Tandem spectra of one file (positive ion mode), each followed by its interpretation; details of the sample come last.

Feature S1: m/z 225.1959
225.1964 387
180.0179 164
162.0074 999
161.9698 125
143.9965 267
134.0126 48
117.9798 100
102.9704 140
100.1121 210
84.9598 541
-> Ion formula C13H25N2O+; adduct and structure open. Some main peaks are unassigned, so the spectrum may be mixed. RT = 4.8 min

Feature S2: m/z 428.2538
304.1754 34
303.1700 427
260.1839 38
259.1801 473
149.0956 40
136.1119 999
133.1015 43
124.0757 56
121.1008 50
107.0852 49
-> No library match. Candidate ion formulas, none certain: C24H34N3O4+ (score 0.48, explains 90%). Fragments with one fitting formula: 136.1119 C9H14N+. RT = 4.6 min

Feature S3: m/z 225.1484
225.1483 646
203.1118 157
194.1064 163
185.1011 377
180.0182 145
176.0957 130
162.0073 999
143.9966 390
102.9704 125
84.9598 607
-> Ion formula C13H21O3+; adduct and structure open. A better scan would help confirm this. Some main peaks are unassigned, so the spectrum may be mixed. RT = 4.7 min

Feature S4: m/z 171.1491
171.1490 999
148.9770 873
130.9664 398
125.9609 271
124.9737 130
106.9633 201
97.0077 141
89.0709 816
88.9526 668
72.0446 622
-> C9H19N2O+; most likely C9H18N2O as [M+H]+. No structure assigned. Some main peaks are unassigned, so the spectrum may be mixed. RT = 4.8 min

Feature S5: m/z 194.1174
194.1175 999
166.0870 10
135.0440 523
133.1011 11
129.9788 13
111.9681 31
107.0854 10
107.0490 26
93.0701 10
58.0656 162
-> [M]+ of C11H16NO2; a weak lead is (4-carboxyphenyl)methyl-trimethylazanium, C[N+](C)(C)Cc1ccc(C(=O)O)cc1 or something close to it. (p = 0.52). RT = 4.8 min.
Annotated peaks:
58.0656: C3H8N+ loss of C8H8O2
107.0490: C7H7O+ loss of C4H9NO
135.0440: C8H7O2+ loss of C3H9N
194.1175: C11H16NO2+ (precursor)
Candidates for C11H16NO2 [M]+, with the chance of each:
(4-carboxyphenyl)methyl-trimethylazanium, C[N+](C)(C)Cc1ccc(C(=O)O)cc1: 0.49
(3-carboxyphenyl)methyl-trimethylazanium, C[N+](C)(C)Cc1cccc(C(=O)O)c1: 0.06
none of these: 0.45

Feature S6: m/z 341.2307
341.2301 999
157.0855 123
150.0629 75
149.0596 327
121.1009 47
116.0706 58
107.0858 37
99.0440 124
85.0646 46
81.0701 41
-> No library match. No formula scored well. Fragments with one fitting formula: 121.1009 C9H13+, 116.0706 C5H10NO2+, 107.0858 C8H11+, 81.0701 C6H9+. RT = 4.7 min

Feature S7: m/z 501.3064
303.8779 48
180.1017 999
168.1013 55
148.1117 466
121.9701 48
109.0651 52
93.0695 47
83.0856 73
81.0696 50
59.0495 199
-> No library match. Candidate ion formulas, none certain: C27H41N4O5+ (score 0.20, explains 88%). Fragments with one fitting formula: 148.1117 C10H14N+, 109.0651 C7H9O+, 83.0856 C6H11+, 59.0495 C3H7O+. RT = 4.6 min

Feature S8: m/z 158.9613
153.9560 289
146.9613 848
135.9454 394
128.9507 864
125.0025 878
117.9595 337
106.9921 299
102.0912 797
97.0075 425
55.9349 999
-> Reads as inorganic or metal-containing ion. (p = 0.80). RT = 4.7 min

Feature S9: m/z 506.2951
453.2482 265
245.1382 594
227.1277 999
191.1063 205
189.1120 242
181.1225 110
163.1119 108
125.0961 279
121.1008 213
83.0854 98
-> Best ion formula, uncertain: C24H44NO10+. (p = 0.88). RT = 4.7 min.
Annotated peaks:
83.0854: C6H11+
121.1008: C9H13+
125.0961: C8H13O+
163.1119: C11H15O+
181.1225: C11H17O2+
189.1120: C9H17O4+
191.1063: C12H15O2+
227.1277: C12H19O4+
245.1382: C12H21O5+
453.2482: C24H37O8+ loss of 2 H2O + NH3

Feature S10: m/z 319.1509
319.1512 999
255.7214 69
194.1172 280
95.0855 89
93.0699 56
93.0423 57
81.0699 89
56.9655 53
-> Best ion formula, uncertain: C16H24NaO5+. A better scan would help confirm this. RT = 4.8 min

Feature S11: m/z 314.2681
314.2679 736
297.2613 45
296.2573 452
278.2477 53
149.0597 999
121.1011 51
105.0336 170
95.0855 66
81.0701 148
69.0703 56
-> Ion formula C18H36NO3+; adduct and structure open. RT = 4.6 min

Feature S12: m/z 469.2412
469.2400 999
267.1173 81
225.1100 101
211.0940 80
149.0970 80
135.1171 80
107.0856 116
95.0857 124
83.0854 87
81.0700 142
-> Best ion formula, uncertain: C24H37O9+. A better scan would help confirm this. (p = 0.85). RT = 4.8 min.
Annotated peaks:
81.0700: C6H9+
83.0854: C6H11+
95.0857: C7H11+
107.0856: C8H11+
135.1171: C10H15+
149.0970: C10H13O+
469.2400: C24H37O9+ (precursor)

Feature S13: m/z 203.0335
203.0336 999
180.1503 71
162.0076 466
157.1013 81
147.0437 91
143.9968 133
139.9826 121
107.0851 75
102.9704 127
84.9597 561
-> Probably not a sample metabolite as such: calcium adduct ion, CaC5H11N2O4+. (p = 0.66). RT = 4.8 min

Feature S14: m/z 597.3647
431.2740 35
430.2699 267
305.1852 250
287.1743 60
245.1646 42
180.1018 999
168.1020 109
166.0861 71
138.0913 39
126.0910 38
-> [M+H]+ of C33H48N4O6; best candidate, uncertain: Stercobilinogen, CCC1C(=O)NC(Cc2[nH]c(Cc3[nH]c(CC4NC(=O)C(C)C4CC)c(C)c3CCC(=O)O)c(CCC(=O)O)c2C)C1C. Class: Tetrapyrroles and derivatives. (p = 0.60). RT = 4.6 min.
Annotated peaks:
166.0861: C9H12NO2+
168.1020: C9H14NO2+
180.1018: C10H14NO2+
245.1646: C15H21N2O+
287.1743: C17H23N2O2+
305.1852: C17H25N2O3+
430.2699: C24H36N3O4+ loss of C9H13NO2
Candidates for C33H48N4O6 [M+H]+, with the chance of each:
Stercobilinogen, CCC1C(=O)NC(Cc2[nH]c(Cc3[nH]c(CC4NC(=O)C(C)C4CC)c(C)c3CCC(=O)O)c(CCC(=O)O)c2C)C1C: 0.60
none of these: 0.40

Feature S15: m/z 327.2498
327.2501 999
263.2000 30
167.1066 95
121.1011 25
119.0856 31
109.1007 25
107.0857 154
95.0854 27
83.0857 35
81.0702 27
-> C17H36NaO4+; most likely C17H36O4 as [M+Na]+. No structure assigned. This ion alone may not settle the call. (p = 0.81). RT = 4.7 min.
Annotated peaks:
81.0702: C6H9+
83.0857: C6H11+
95.0854: C7H11+
107.0857: C8H11+
109.1007: C8H13+
119.0856: C9H11+
121.1011: C9H13+
327.2501: C17H36NaO4+ (precursor)

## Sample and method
Source: Homo sapiens
MS platform: Q Exactive
Method: C18 RP-UHPLC Q Exactive positive
Dose: 50 mg feces
Dilution factor: DF10
Material: feces
Data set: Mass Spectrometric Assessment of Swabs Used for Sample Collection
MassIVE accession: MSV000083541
